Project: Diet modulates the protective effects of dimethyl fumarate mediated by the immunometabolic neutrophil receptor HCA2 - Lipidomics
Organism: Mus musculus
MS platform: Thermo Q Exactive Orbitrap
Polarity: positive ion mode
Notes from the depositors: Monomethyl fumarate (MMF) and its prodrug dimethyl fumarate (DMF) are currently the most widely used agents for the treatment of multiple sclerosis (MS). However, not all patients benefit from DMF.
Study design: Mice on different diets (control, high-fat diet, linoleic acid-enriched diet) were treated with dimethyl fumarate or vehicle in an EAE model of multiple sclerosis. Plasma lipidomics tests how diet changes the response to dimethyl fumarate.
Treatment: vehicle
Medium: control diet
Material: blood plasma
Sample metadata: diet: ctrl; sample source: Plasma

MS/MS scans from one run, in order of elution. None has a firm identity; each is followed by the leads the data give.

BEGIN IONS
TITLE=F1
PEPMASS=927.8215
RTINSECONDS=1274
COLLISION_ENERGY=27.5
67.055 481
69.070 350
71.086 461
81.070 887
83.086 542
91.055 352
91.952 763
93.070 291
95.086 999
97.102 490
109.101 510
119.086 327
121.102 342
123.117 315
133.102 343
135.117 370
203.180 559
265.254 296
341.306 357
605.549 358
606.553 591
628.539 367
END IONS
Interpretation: Best ion formula, uncertain: C59H108NO6+.

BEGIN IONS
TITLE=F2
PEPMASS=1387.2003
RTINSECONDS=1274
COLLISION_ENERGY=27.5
109.101 54 C8H13+
121.101 85 C9H13+
123.118 47 C9H15+
129.827 50
135.117 113 C10H15+
137.133 46 C10H17+
147.117 159 C11H15+
149.133 54 C11H17+
161.133 163 C12H17+
175.148 88 C13H19+
189.164 43 C14H21+
203.179 47 C15H23+
215.180 51 C16H23+
257.226 63 C19H29+
369.353 999 C27H45+
393.246 39
END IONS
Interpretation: Best ion formula, uncertain: C96H156NO4+. Another ion of the same compound would help confirm this.

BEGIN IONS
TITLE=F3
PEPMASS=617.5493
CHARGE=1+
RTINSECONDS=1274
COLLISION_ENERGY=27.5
55.055 235 C4H7+
57.070 401 C4H9+
67.055 487 C5H7+
69.070 566 C5H9+
71.086 137 C5H11+
81.070 812 C6H9+
83.086 734 C6H11+
91.950 287
93.070 166 C7H9+
95.086 999 C7H11+
97.102 637 C7H13+
107.086 200 C8H11+
109.102 467 C8H13+
111.118 245 C8H15+
121.102 422 C9H13+
123.117 183 C9H15+
135.117 393 C10H15+
149.133 152 C11H17+
151.149 104 C11H19+
265.253 114 C18H33O+
279.269 127 C19H35O+
617.552 540 C40H73O4+ precursor
END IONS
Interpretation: Best ion formula, uncertain: C40H73O4+.

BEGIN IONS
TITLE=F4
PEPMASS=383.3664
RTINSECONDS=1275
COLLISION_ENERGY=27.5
57.070 77 C4H9+
71.086 73 C5H11+
81.070 137 C6H9+
83.086 91 C6H11+
95.086 170 C7H11+
97.102 109 C7H13+
109.102 201 C8H13+
121.102 104 C9H13+
123.117 85 C9H15+
133.102 84 C10H13+
135.117 222 C10H15+
147.117 357 C11H15+
149.133 152 C11H17+
161.133 278 C12H17+
175.149 140 C13H19+
189.164 94 C14H21+
201.165 74 C15H21+
203.180 91 C15H23+
215.180 98 C16H23+
243.212 105 C18H27+
273.259 86 C20H33+
383.370 999 C28H47+ precursor
END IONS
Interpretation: Ion formula C28H47+; adduct and structure open.
Structure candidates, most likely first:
  Campesterol, CC(C)C(C)CCC(C)C1CCC2C3CC=C4CC(O)CCC4(C)C3CCC12C as [M+H-H2O]+ (0.30)
  6alpha-hydroxycampestanol, CC(C)C(C)CCC(C)C1CCC2C3CC(O)C4CC(O)CCC4(C)C3CCC12C as [M+H-2H2O]+ (0.04)
  something else (0.66)

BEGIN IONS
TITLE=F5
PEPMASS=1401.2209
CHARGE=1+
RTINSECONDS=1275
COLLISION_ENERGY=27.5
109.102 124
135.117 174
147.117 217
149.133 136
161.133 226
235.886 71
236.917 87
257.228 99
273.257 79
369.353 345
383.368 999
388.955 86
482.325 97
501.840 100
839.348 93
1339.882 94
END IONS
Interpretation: Fragments with one fitting formula: 161.133 C12H17+, 149.133 C11H17+, 147.117 C11H15+, 135.117 C10H15+, 109.102 C8H13+. No confident formula. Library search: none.

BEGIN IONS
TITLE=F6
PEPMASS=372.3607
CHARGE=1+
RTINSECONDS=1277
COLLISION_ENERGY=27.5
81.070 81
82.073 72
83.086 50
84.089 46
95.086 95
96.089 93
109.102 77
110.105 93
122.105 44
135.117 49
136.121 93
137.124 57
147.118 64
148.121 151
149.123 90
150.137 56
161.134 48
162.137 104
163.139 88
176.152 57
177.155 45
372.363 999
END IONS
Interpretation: Fragments with one fitting formula: 161.134 C12H17+, 147.118 C11H15+, 135.117 C10H15+, 109.102 C8H13+, 95.086 C7H11+, 83.086 C6H11+, 81.070 C6H9+. No confident formula. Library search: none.

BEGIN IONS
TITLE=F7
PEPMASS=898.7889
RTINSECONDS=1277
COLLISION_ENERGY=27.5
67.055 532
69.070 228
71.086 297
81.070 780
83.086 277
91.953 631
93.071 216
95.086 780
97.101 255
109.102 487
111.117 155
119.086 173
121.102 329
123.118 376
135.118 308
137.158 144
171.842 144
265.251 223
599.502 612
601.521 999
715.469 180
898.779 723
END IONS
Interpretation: Fragments with one fitting formula: 135.118 C10H15+, 123.118 C9H15+, 121.102 C9H13+, 111.117 C8H15+, 109.102 C8H13+, 97.101 C7H13+, 95.086 C7H11+, 93.071 C7H9+, 83.086 C6H11+, 81.070 C6H9+, 71.086 C5H11+, 69.070 C5H9+, 67.055 C5H7+. No confident formula. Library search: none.

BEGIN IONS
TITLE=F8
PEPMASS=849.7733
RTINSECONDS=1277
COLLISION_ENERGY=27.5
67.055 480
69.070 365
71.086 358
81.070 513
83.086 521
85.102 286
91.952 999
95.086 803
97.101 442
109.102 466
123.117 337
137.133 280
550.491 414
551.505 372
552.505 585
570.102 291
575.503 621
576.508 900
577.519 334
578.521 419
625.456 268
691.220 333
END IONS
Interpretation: Ion formula C53H102NO6+; adduct and structure open. What was isolated is the M+1 isotope of that ion.
